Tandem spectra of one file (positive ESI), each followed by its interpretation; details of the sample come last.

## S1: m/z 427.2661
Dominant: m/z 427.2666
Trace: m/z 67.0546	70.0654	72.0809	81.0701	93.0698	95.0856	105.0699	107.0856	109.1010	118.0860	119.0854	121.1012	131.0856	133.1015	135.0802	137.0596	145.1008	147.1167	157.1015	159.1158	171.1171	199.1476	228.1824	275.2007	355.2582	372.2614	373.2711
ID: Low-mass fragments fit 171.1171 C13H15+, 157.1015 C12H13+, 147.1167 C11H15+, 145.1008 C11H13+, 133.1015 C10H13+, 131.0856 C10H11+, 119.0854 C9H11+, 118.0860 C5H12NO2+, 109.1010 C8H13+, 107.0856 C8H11+, 105.0699 C8H9+, 95.0856 C7H11+, 93.0698 C7H9+, 81.0701 C6H9+, 72.0809 C4H10N+, 70.0654 C4H8N+, 67.0546 C5H7+. tR 216 s.

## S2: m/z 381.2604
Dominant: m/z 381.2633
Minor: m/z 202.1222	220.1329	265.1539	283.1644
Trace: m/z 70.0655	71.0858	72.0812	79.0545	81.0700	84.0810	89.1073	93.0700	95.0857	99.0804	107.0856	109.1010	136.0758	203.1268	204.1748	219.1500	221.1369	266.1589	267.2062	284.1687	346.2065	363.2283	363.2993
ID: Low-mass fragments fit 109.1010 C8H13+, 107.0856 C8H11+, 95.0857 C7H11+, 93.0700 C7H9+, 89.1073 C4H13N2+, 84.0810 C5H10N+, 81.0700 C6H9+, 72.0812 C4H10N+, 71.0858 C5H11+, 70.0655 C4H8N+. tR 216 s.

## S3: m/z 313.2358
Dominant: m/z 67.0545 [C5H7+]	81.0700 [C6H9+]	95.0855 [C7H11+]	107.0855 [C8H11+]	121.1011	135.1167 [C10H15+]	277.2161 [C18H29O2+ loss of 2 H2O]
Major: m/z 69.0701 [C5H9+]	79.0544 [C6H7+]	83.0856 [C6H11+]	93.0698 [C7H9+]	97.1011 [C7H13+]	109.1010 [C8H13+]	119.0857 [C9H11+]	125.0959 [C8H13O+]	133.1010 [C10H13+]	147.1168 [C11H15+]	149.1322 [C11H17+]
Minor: m/z 55.0547 [C4H7+]	91.0540 [C7H7+]	105.0697 [C8H9+]	123.0798 [C8H11O+]	139.1116 [C9H15O+]	145.1009 [C11H13+]	161.1326 [C12H17+]	268.0952	278.2184	295.2251 [C18H31O3+ loss of H2O]
ID: Tentatively the lipid FA 18:1;O3 (C18H34O5, [M+H-H2O]+). Estimated probability 0.50. tR 217 s.

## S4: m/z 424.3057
Dominant: m/z 371.2578 [C24H35O3+ loss of 2 H2O + NH3]
Major: m/z 353.2473 [C24H33O2+ loss of H9NO3]
Minor: m/z 335.2369 [C24H31O+ loss of H11NO4]	354.2508	372.2612
Trace: m/z 81.0700 [C6H9+]	95.0855 [C7H11+]	105.0697	107.0855 [C8H11+]	109.1012	119.0855	121.1010	133.1010	145.1009	147.1166	157.1012	159.1169 [C12H15+]	173.1322	185.1322	199.1477	211.1477	229.1586	245.1535	279.2324	297.2082	317.2255	336.2404	389.2689 [C24H37O4+ loss of H2O + NH3]
ID: Likely 3-Dehydrocholic acid, CC(CCC(=O)O)C1CCC2C3C(O)CC4CC(=O)CCC4(C)C3CC(O)C12C or a close isomer (C24H38O5, [M+NH4]+). Likely class: Steroids and steroid derivatives. Estimated probability 0.87. tR 217 s.
Possible structures for C24H38O5 [M+NH4]+ (probability): 3-Dehydrocholic acid, CC(CCC(=O)O)C1CCC2C3C(O)CC4CC(=O)CCC4(C)C3CC(O)C12C: 39%; other: 61%

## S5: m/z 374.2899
Dominant: m/z 355.2623
Major: m/z 81.0700 [C6H9+]	95.0855 [C7H11+]	107.0855 [C8H11+]	109.1014 [C8H13+]	121.1010	133.1010 [C10H13+]	145.1010 [C11H13+]	159.1167 [C12H15+]	161.1327 [C12H17+]	356.2676
Minor: m/z 67.0546 [C5H7+]	70.0654	93.0698 [C7H9+]	105.0699 [C8H9+]	119.0853 [C9H11+]	123.0802 [C8H11O+]	135.1164 [C10H15+]	147.1167 [C11H15+]	149.1325 [C11H17+]	151.0752 [C9H11O2+]	157.1011 [C12H13+]	173.1328 [C13H17+]	177.1271 [C12H17O+]	187.1482 [C14H19+]	199.1473 [C15H19+]	213.1643	337.2452
ID: Ion formula probably C20H40NO5+. A better scan would help confirm this. Estimated probability 0.78. tR 218 s.

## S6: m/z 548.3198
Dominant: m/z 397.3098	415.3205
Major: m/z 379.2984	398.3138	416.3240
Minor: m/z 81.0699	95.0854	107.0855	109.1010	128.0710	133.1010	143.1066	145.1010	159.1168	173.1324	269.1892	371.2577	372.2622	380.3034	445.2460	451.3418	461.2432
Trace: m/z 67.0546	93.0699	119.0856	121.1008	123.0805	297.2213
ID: The ion is C27H50NO8S+. tR 219 s.

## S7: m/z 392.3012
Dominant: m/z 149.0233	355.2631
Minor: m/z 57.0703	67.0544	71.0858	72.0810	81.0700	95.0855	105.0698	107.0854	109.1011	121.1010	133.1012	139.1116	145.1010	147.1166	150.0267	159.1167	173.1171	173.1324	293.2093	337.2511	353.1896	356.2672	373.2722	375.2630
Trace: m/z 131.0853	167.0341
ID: Ion formula probably C20H42NO6+. Another ion of the same compound would help confirm this. tR 220 s.

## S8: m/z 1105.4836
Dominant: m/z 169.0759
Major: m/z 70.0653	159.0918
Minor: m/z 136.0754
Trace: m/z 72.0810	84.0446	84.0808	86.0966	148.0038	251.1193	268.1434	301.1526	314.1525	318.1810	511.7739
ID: Low-mass fragments fit 159.0918 C10H11N2+, 86.0966 C5H12N+, 84.0446 C4H6NO+, 72.0810 C4H10N+, 70.0653 C4H8N+. tR 221 s.

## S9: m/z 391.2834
Dominant: m/z 355.2630 [C24H35O2+ loss of 2 H2O]
Major: m/z 149.0233 [C8H5O3+]
Minor: m/z 81.0700 [C6H9+]	95.0855 [C7H11+]	105.0698 [C8H9+]	107.0854 [C8H11+]	119.0854 [C9H11+]	121.1010	133.1011 [C10H13+]	135.1167 [C10H15+]	145.1011 [C11H13+]	147.1168 [C11H15+]	159.1168 [C12H15+]	213.1635 [C16H21+]	309.2563 [C23H33+ loss of CH6O4]	337.2521 [C24H33O+ loss of 3 H2O]	356.2662	373.2735 [C24H37O3+ loss of H2O]
Trace: m/z 71.0858 [C5H11+]	93.0698 [C7H9+]	109.1011 [C8H13+]	161.1322 [C12H17+]	167.0341 [C8H7O4+]	173.1322 [C13H17+]	199.1480 [C15H19+]	227.1790 [C17H23+]	319.2424 [C24H31+ loss of H8O4]	338.2554
ID: Likely 12-Ketolithocholic acid, CC(CCC(=O)O)C1CCC2C3CCC4CC(O)CCC4(C)C3CC(=O)C12C or a close isomer (C24H38O4, [M+H]+). Estimated probability 0.73. tR 221 s.
Possible structures for C24H38O4 [M+H]+ (probability): 12-Ketolithocholic acid, CC(CCC(=O)O)C1CCC2C3CCC4CC(O)CCC4(C)C3CC(=O)C12C: 28%; 3beta-Hydroxy-11-oxo-5beta-cholan-24-oic Acid, CC(CCC(=O)O)C1CCC2C3CCC4CC(O)CCC4(C)C3C(=O)CC12C: 12%; 3alpha,7beta-Dihydroxy-5beta-chol-22-en-24-oic Acid, CC(C=CC(=O)O)C1CCC2C3C(O)CC4CC(O)CCC4(C)C3CCC12C: 6%; 7beta-Hydroxy-12-oxo-5beta-cholan-24-oic Acid, CC(CCC(=O)O)C1CCC2C3C(O)CC4CCCCC4(C)C3CC(=O)C12C: 5%; other: 49%

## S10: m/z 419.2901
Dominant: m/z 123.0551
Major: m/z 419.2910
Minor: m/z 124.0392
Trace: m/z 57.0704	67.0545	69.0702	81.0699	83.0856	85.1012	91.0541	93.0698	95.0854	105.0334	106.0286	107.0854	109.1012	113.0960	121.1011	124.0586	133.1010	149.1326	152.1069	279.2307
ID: Ranked ion formulas (unconfirmed): C24H39N2O4+ 0.63. Assuming C24H39N2O4+: assigned ions: 124.0392 C6H6NO2+, 123.0551 C6H7N2O+, 113.0960 C7H13O+, 85.1012 C6H13+, 81.0699 C6H9+. tR 221 s.

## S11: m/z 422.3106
Dominant: m/z 277.2156 [C18H29O2+]
Major: m/z 67.0545 [C5H7+]	71.0858 [C5H11+]	81.0700 [C6H9+]	97.1011 [C7H13+]	99.0804 [C6H11O+]	123.1167 [C9H15+]	125.0960 [C8H13O+]	173.1173 [C9H17O3+]	177.1273 [C12H17O+]	189.1120 [C9H17O4+]	195.1377 [C12H19O2+]
Minor: m/z 83.0856 [C6H11+]	93.0699 [C7H9+]	95.0855 [C7H11+]	103.0390 [C4H7O3+]	107.0854 [C8H11+]	109.1011 [C8H13+]	123.0551	135.1166 [C10H15+]	149.1324 [C11H17+]	151.1117 [C10H15O+]	159.1168 [C12H15+]	161.1324 [C12H17+]	179.1430 [C12H19O+]	269.1743	278.2190	351.2315
ID: Probably MG 18:1;O3, C21H40O7, as [M+NH4]+. Estimated probability 0.84. tR 222 s.

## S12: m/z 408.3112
Dominant: m/z 355.2630 [C24H35O2+ loss of 2 H2O + NH3]
Minor: m/z 213.1635 [C16H21+]	356.2664	373.2734 [C24H37O3+ loss of H2O + NH3]
Trace: m/z 81.0700 [C6H9+]	95.0854 [C7H11+]	105.0698 [C8H9+]	107.0854 [C8H11+]	119.0854 [C9H11+]	121.1011	133.1011 [C10H13+]	145.1010 [C11H13+]	147.1166 [C11H15+]	159.1167 [C12H15+]	161.1324	173.1323	185.1323	199.1478 [C15H19+]	227.1789	241.1948	245.1534	261.1844	313.2150 [C21H29O2+ loss of C3H13NO2]	319.2411 [C24H31+ loss of H11NO4]	325.2520	337.2521 [C24H33O+ loss of H9NO3]	371.2578	374.2769
ID: Tentatively 7alpha-hydroxy-3-oxo-5beta-cholan-24-oate, CC(CCC(=O)O)C1CCC2C3C(O)CC4CC(=O)CCC4(C)C3CCC12C or a related isomer (C24H38O4, [M+NH4]+). Likely class: Steroids and steroid derivatives. Estimated probability 0.69. tR 222 s.
Possible structures for C24H38O4 [M+NH4]+ (probability): Apocholic acid, CC(CCC(=O)O)C1CCC2=C3CCC4CC(O)CCC4(C)C3CC(O)C21C: 30%; 7alpha-hydroxy-3-oxo-5beta-cholan-24-oate, CC(CCC(=O)O)C1CCC2C3C(O)CC4CC(=O)CCC4(C)C3CCC12C: 12%; other: 58%

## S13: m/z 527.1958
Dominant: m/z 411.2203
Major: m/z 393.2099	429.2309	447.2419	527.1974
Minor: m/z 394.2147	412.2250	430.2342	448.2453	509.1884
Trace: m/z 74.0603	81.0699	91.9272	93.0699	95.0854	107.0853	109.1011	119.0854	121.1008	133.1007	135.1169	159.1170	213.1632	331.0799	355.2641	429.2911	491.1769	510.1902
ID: Mass differences fit SO3 to 447.2419. Low-mass fragments fit 107.0853 C8H11+, 81.0699 C6H9+, 74.0603 C3H8NO+. tR 223 s.

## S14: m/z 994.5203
Dominant: m/z 355.2629 [C24H35O2+]	373.2733 [C24H37O3+]
Minor: m/z 356.2661	374.2766	408.3104 [C24H42NO4+]
Trace: m/z 81.0699	105.0697	107.0854	145.1009	147.1166	159.1165	199.1477	201.1631	213.1633	215.1791	227.1434	227.1789	241.1947	245.1530	247.1682	255.2106	261.1837	313.2151	319.2415	337.2519 [C24H33O+]	391.2833 [C24H39O4+]	409.3141	426.3210
ID: Ion formula probably C48H84NO16S2+. Another ion of the same compound would help confirm this. Estimated probability 0.90. tR 223 s.

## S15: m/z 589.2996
Dominant: m/z 464.2176 [C26H30N3O5+]	465.2230 [C26H31N3O5+•]
Major: m/z 346.1911 [C22H24N3O+]	348.2065 [C22H26N3O+]	589.3006 [C33H41N4O6+ precursor]
Minor: m/z 299.1375 [C17H19N2O3+]	333.1819 [C18H25N2O4+]	347.1936	392.1979 [C23H26N3O3+]	406.2119 [C24H28N3O3+]	421.2360	466.2296
Trace: m/z 70.0655	81.0698	95.0856	165.0909	187.1485	300.1428	301.1538 [C17H21N2O3+]	334.1876	349.2113	393.2009	405.2053 [C26H29O4+]	407.2129	422.2376	431.1887	447.2125	465.2893
ID: C33H41N4O6+; most likely C33H40N4O6 as [M+H]+. No structure assigned. Estimated probability 0.82. tR 224 s.
Possible structures for C33H40N4O6 [M+H]+ (probability): CC=C1C(=CC2=NC(=Cc3[nH]c(CC4NC(=O)C(CC)=C4C)c(C)c3CCC(=O)O)C(CCC(=O)O)=C2C)NC(=O)C1C (in silico): 10%; other: 90%

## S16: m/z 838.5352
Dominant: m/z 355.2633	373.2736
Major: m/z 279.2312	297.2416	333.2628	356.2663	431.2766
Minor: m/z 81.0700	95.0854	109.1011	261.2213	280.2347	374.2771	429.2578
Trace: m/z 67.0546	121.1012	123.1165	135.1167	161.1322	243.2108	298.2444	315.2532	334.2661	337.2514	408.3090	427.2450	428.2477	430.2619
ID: Low-mass fragments fit 161.1322 C12H17+, 123.1165 C9H15+, 109.1011 C8H13+, 95.0854 C7H11+, 81.0700 C6H9+. tR 226 s.

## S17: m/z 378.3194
Dominant: m/z 72.0810	81.0699 [C6H9+]	95.0856 [C7H11+]
Major: m/z 67.0546 [C5H7+]	70.0653	71.0858 [C5H11+]	93.0698 [C7H9+]	107.0855 [C8H11+]	109.1011 [C8H13+]	121.1010	123.1166 [C9H15+]	125.0961 [C8H13O+]	133.1009 [C10H13+]	135.1167 [C10H15+]	145.1010 [C11H13+]	187.1142	279.2314 [C18H31O2+ loss of C2H13NO3]	342.2449	359.2708	361.2362
Minor: m/z 55.0547 [C4H7+]	71.0496 [C4H7O+]	97.1010 [C7H13+]	99.0803 [C6H11O+]	111.0803 [C7H11O+]	147.1169 [C11H15+]	359.2223	360.2670
ID: Ion formula probably C20H44NO5+. A better scan would help confirm this. Estimated probability 0.72. tR 226 s.

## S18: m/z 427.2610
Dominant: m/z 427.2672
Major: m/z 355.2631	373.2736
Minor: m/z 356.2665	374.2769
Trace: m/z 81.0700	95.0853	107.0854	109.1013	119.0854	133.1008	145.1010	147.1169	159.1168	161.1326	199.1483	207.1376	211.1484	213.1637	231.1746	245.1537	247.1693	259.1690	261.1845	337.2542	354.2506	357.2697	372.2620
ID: Low-mass fragments fit 161.1326 C12H17+, 159.1168 C12H15+, 147.1169 C11H15+, 145.1010 C11H13+, 133.1008 C10H13+, 119.0854 C9H11+, 109.1013 C8H13+, 107.0854 C8H11+, 95.0853 C7H11+, 81.0700 C6H9+. tR 226 s.

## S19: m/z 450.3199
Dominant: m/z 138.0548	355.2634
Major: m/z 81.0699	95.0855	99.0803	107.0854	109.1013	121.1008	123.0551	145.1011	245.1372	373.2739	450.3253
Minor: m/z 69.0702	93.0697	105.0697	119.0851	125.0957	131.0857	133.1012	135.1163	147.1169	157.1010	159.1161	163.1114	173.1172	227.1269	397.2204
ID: Low-mass fragments fit 159.1161 C12H15+, 157.1010 C12H13+, 147.1169 C11H15+, 145.1011 C11H13+, 135.1163 C10H15+, 133.1012 C10H13+, 131.0857 C10H11+, 119.0851 C9H11+, 109.1013 C8H13+, 107.0854 C8H11+, 105.0697 C8H9+, 95.0855 C7H11+, 93.0697 C7H9+, 81.0699 C6H9+, 69.0702 C5H9+. tR 227 s.

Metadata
Sample origin: Mus musculus
Acquired on: Q Exactive
Strain: C57BL/6N
Material: feces
Method: C18 UHPLC, Q Exactive, positive mode
Project: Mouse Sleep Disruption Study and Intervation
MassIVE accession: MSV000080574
